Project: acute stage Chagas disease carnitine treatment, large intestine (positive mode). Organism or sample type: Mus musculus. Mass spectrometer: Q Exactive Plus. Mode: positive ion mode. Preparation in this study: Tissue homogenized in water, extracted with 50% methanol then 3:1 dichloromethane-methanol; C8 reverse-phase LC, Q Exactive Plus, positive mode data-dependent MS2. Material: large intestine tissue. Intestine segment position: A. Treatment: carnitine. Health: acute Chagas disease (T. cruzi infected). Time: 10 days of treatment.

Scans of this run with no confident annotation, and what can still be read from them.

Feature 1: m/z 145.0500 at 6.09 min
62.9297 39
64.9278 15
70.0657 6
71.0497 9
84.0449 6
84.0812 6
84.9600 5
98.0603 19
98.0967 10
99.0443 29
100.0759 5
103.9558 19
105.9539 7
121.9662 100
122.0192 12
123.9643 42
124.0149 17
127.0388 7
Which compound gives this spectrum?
Composition C6H9O4+; not identified further. Some main peaks are unassigned, so the spectrum may be mixed.

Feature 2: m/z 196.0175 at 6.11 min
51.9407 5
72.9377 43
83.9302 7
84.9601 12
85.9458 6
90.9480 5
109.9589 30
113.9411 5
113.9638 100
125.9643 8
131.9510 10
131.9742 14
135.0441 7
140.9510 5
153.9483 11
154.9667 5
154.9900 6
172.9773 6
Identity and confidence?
Reads as inorganic or metal-containing ion.

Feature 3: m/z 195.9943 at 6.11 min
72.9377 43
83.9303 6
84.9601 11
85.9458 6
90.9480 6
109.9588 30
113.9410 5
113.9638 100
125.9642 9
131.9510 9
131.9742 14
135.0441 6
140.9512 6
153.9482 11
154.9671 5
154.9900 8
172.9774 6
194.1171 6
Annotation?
Reads as inorganic or metal-containing ion.

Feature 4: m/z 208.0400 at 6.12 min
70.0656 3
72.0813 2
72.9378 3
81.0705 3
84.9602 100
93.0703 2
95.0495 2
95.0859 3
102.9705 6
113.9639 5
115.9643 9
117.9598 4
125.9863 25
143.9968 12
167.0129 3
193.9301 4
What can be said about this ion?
Reads as inorganic or metal-containing ion. This scan alone may not settle the call.

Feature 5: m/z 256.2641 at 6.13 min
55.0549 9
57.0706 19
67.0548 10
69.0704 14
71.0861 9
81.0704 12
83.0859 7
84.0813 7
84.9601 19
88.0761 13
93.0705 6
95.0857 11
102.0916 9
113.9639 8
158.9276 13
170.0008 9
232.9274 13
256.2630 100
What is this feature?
Best ion formula, uncertain: C16H34NO+.
Fragment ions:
  m/z 256.2630 C16H34NO+ precursor
  m/z 102.0916 C5H12NO+
  m/z 95.0857 C7H11+
  m/z 93.0705 C7H9+
  m/z 88.0761 C4H10NO+
  m/z 84.0813 C5H10N+
  m/z 83.0859 C6H11+
  m/z 81.0704 C6H9+
  m/z 71.0861 C5H11+
  m/z 69.0704 C5H9+
  m/z 67.0548 C5H7+
  m/z 57.0706 C4H9+
  m/z 55.0549 C4H7+

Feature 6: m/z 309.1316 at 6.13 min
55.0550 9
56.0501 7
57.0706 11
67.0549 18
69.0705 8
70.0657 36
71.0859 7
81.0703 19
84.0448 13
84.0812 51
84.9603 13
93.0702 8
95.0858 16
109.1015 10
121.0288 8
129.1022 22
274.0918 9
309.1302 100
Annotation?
By mass alone: 109.1015 C8H13+, 95.0858 C7H11+, 93.0702 C7H9+, 84.0812 C5H10N+, 84.0448 C4H6NO+, 81.0703 C6H9+, 71.0859 C5H11+, 70.0657 C4H8N+, 69.0705 C5H9+, 67.0549 C5H7+, 57.0706 C4H9+, 56.0501 C3H6N+, 55.0550 C4H7+. No formula scored well. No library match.

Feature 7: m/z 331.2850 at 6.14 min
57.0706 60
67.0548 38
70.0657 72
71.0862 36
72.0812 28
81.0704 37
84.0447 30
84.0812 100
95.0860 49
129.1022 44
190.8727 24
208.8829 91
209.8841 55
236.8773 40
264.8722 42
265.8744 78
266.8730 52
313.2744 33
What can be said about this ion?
Neutral losses: H2O to 313.2744. By mass alone: 95.0860 C7H11+, 84.0812 C5H10N+, 84.0447 C4H6NO+, 81.0704 C6H9+, 72.0812 C4H10N+, 71.0862 C5H11+, 70.0657 C4H8N+, 67.0548 C5H7+, 57.0706 C4H9+. No formula scored well. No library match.

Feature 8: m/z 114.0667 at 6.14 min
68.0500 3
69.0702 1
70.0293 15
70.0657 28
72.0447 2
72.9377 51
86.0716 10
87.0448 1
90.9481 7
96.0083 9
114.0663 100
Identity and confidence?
Best ion formula, uncertain: C4H8N3O+.
